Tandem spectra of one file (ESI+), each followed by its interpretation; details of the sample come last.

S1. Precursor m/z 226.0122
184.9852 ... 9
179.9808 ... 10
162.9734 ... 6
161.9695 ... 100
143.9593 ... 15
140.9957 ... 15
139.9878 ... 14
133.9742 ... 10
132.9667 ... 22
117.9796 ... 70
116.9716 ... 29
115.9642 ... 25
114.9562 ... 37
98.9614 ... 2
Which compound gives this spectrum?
Likely inorganic or metal-containing ion. (p = 0.80). RT 5.2 min.

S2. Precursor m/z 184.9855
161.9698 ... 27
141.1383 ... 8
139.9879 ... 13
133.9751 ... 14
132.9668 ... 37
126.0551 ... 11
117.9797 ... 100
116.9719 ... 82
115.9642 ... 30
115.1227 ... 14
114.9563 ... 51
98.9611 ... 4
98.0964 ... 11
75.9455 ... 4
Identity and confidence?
Likely inorganic or metal-containing ion. (p = 0.80). RT 5.4 min.

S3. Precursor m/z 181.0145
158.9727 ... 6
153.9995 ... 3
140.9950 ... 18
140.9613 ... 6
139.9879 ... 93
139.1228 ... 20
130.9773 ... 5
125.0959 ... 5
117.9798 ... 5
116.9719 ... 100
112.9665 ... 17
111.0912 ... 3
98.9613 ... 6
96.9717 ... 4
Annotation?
Likely inorganic or metal-containing ion. (p = 0.80). RT 5.5 min.

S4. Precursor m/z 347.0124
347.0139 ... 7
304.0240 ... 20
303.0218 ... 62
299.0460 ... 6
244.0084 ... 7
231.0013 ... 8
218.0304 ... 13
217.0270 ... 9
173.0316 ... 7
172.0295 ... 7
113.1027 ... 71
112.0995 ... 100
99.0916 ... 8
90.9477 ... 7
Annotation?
Precursor loses CO2 to 303.0218. Fragments with one fitting formula: 99.0916 C5H11N2+. Formula: undetermined. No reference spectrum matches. RT 5.8 min.

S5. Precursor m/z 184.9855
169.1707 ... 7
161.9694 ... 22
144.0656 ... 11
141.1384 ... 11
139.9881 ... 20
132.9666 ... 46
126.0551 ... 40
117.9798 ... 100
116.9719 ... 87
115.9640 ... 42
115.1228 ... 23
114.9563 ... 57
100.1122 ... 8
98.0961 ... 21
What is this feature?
Likely inorganic or metal-containing ion. (p = 0.80). RT 6.2 min.

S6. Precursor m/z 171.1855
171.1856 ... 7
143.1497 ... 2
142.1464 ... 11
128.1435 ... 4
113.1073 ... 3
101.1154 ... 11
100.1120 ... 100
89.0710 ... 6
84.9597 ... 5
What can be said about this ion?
Ion C10H23N2+, likely [M+H]+ of C10H22N2; structure open. (p = 0.88). RT 7.4 min.

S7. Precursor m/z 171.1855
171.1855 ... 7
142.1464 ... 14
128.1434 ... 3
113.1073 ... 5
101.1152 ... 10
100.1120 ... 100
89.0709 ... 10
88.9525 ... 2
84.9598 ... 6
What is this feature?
Main product ions: 113.1073 C6H13N2+, 100.1120 C6H14N+. Ion C10H23N2+, likely [M+H]+ of C10H22N2; structure open. (p = 0.87). RT 7.9 min.

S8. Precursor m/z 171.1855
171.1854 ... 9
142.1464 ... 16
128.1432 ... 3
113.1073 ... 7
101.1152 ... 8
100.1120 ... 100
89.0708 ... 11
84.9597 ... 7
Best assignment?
Assigned ions: 113.1073 C6H13N2+, 100.1120 C6H14N+. Ion C10H23N2+, likely [M+H]+ of C10H22N2; structure open. (p = 0.86). RT 8.7 min.
Candidates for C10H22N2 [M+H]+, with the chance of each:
  N,N,N',N'-tetraethylethene-1,2-diamine, CCN(C=CN(CC)CC)CC: 12%
  none of these: 88%

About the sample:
Instrument: Q Exactive
Sample metadata: method: HILIC positive DDA Q Exactive; run type: pooled QC
Dataset: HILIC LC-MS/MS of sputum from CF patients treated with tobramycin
